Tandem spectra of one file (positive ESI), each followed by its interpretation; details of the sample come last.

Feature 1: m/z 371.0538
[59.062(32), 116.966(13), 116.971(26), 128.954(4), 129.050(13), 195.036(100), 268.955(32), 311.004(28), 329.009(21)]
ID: Reads as metal adduct ion. A better scan would help confirm this. Estimated probability 0.75. RT 671 s.

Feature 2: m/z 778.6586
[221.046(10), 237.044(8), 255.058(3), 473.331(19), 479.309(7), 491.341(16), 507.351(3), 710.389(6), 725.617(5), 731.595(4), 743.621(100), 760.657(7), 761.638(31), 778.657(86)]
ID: Neutral losses: NH3 to 761.638, H2O + NH3 to 743.621. No confident formula. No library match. RT 542 s.

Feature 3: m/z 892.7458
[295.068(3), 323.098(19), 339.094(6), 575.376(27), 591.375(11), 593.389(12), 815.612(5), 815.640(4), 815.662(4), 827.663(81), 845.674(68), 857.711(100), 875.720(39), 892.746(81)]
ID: Neutral losses: NH3 to 875.720, H2O + NH3 to 857.711. No confident formula. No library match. RT 641 s.

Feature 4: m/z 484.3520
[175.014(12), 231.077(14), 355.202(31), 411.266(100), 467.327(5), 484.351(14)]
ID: Formula candidates: C27H51NO4P+ (score 0.52, explains 100%); C29H46N3O3+ (score 0.42, explains 100%). Under C27H51NO4P+: fragments: 467.327 C27H48O4P+, 411.266 C23H40O4P+, 355.202 C19H32O4P+, 231.077 C10H16O4P+, 175.014 C6H8O4P+. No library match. RT 484 s.

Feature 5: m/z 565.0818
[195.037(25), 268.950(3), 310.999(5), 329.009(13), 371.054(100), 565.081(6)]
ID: Formula candidates: C16H27N2O16P2+ (score 0.16, explains 95%). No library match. RT 426 s.

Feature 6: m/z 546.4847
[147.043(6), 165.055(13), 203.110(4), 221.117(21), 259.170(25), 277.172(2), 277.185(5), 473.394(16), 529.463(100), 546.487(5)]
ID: Tentatively CCCCCCCCCCCCCCCCCCOC(=O)C=Cc1cc(C(C)(C)C)c(O)c(C(C)(C)C)c1 or a related isomer (C35H60O3, [M+NH4]+). Estimated probability 0.67. RT 508 s.
Ranked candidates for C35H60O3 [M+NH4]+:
CCCCCCCCCCCCCCCCCCOC(=O)C=Cc1cc(C(C)(C)C)c(O)c(C(C)(C)C)c1 (0.67)
other (0.33)
Assigned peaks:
165.055 C9H9O3+
221.117 C13H17O3+
259.170 C17H23O2+
529.463 C35H61O3+ (NH3 lost)
546.487 C35H64NO3+ (precursor)

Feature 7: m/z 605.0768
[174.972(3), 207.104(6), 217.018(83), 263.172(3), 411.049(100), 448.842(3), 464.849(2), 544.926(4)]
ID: Formula candidates: C18H27N2O17P2+ (score 0.11, explains 84%). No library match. RT 672 s.

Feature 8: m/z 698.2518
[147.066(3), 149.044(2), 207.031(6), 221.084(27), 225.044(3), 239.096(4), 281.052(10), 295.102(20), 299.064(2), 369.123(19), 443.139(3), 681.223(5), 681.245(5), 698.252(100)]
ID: Reads as siloxane background ion. Estimated probability 0.95. RT 527 s.

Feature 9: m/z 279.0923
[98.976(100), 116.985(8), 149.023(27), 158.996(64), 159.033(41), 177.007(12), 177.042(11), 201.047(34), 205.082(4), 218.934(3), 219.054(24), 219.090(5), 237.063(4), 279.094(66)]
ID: Reads as metal adduct ion. Estimated probability 0.56. RT 623 s.

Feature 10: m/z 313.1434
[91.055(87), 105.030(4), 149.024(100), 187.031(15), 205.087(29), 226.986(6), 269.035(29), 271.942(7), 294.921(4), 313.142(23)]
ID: [M+H]+ of C19H20O4; probably Benzyl butyl phthalate, CCCCOC(=O)c1ccccc1C(=O)OCc1ccccc1 or a near isomer. Class: Benzene and substituted derivatives. Estimated probability 0.79. RT 581 s.
Ranked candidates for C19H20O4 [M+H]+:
Benzyl butyl phthalate, CCCCOC(=O)c1ccccc1C(=O)OCc1ccccc1 (0.44)
other (0.56)
Assigned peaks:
91.055 C7H7+
149.024 C8H5O3+ (C11H16O lost)
205.087 C12H13O3+ (C7H8O lost)
313.142 C19H21O4+ (precursor)

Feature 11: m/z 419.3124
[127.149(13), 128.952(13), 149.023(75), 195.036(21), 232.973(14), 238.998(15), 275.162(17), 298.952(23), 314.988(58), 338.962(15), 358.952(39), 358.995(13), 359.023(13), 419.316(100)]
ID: Fragments with one fitting formula: 127.149 C9H19+. No confident formula. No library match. RT 743 s.

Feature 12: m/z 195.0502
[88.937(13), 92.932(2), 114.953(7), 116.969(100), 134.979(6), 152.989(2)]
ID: Reads as inorganic or metal-containing ion. Estimated probability 0.80. RT 552 s.

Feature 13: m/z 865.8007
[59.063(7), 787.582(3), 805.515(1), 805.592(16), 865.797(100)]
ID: Tentative composition C53H105N2O6+. This ion alone may not settle the call. RT 983 s.

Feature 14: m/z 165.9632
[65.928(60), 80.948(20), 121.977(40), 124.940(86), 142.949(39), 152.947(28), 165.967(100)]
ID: Reads as inorganic or metal-containing ion. Estimated probability 0.80. RT 683 s.

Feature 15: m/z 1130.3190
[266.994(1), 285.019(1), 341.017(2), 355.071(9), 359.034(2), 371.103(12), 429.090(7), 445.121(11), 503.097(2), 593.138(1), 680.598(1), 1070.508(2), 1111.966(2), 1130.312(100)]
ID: Reads as siloxane background ion. Estimated probability 0.95. RT 557 s.

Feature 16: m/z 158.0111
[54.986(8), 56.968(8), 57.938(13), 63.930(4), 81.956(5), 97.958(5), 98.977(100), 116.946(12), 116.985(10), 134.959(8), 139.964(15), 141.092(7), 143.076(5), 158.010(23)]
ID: Reads as inorganic or metal-containing ion. Estimated probability 0.80. RT 703 s.

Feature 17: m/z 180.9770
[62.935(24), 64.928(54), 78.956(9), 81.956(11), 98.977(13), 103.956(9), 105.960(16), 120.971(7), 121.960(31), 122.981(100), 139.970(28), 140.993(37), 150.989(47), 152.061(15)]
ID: Reads as inorganic or metal-containing ion. Estimated probability 0.80. RT 474 s.

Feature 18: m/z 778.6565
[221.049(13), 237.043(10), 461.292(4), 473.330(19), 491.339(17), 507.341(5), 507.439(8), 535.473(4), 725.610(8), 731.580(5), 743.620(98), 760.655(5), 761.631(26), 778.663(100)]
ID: Neutral losses: NH3 to 761.631, H2O + NH3 to 743.620. No confident formula. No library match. RT 590 s.

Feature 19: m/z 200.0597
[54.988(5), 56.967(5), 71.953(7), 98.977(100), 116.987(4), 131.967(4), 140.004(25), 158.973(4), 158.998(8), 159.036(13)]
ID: Reads as calcium adduct ion (CaC7H14NO3+). Estimated probability 0.58. RT 485 s.

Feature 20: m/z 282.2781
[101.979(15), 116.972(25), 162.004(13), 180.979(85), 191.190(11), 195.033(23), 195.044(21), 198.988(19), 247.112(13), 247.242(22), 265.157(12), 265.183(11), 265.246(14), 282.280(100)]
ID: Neutral losses: H2O + NH3 to 247.242. No confident formula. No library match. RT 449 s.

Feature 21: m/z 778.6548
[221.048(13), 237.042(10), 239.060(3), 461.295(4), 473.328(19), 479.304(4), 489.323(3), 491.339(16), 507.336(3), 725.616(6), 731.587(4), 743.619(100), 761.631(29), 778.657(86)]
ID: Neutral losses: NH3 to 761.631, H2O + NH3 to 743.619. No confident formula. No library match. RT 788 s.

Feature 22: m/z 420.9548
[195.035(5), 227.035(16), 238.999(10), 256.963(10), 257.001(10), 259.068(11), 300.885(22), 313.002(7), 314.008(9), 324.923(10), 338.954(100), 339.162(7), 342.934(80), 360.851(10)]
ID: Reads as inorganic or metal-containing ion. Estimated probability 0.80. RT 717 s.

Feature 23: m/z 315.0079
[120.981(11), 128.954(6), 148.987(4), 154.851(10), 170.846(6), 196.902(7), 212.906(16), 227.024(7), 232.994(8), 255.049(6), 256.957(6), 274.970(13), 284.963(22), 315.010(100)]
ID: Reads as inorganic or metal-containing ion. Estimated probability 0.80. RT 697 s.

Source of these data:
Sample: material: lipid standards; method: positive ion mode; run type: standard
Study: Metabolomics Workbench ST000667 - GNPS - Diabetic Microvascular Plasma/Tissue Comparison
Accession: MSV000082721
